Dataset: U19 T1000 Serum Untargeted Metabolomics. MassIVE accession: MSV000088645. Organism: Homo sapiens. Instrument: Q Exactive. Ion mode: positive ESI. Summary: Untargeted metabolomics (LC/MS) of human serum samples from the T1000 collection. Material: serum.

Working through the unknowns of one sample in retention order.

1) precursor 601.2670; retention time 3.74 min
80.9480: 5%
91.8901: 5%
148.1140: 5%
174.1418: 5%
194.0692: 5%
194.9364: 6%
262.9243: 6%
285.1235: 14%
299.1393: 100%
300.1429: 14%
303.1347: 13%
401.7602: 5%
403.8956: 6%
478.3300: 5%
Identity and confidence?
Tentative composition C33H37N4O7+. The call may need more than this one scan.
Annotated peaks: 285.1235 C16H17N2O3+; 299.1393 C17H19N2O3+; 303.1347 C16H19N2O4+

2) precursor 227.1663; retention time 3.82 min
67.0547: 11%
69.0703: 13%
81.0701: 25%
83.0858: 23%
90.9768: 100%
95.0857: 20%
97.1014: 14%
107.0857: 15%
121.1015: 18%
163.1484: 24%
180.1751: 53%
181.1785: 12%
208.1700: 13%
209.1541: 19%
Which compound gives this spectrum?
By mass alone: 163.1484 C12H19+, 121.1015 C9H13+, 107.0857 C8H11+, 97.1014 C7H13+, 95.0857 C7H11+, 83.0858 C6H11+, 81.0701 C6H9+, 69.0703 C5H9+, 67.0547 C5H7+. No confident formula. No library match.

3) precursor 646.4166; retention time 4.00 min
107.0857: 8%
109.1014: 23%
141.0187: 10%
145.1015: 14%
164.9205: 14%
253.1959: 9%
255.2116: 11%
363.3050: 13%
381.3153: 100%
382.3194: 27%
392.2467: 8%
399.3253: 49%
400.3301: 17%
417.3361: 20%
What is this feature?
Ion C33H60NO11+, likely [M+NH4]+ of C33H56O11; structure open.
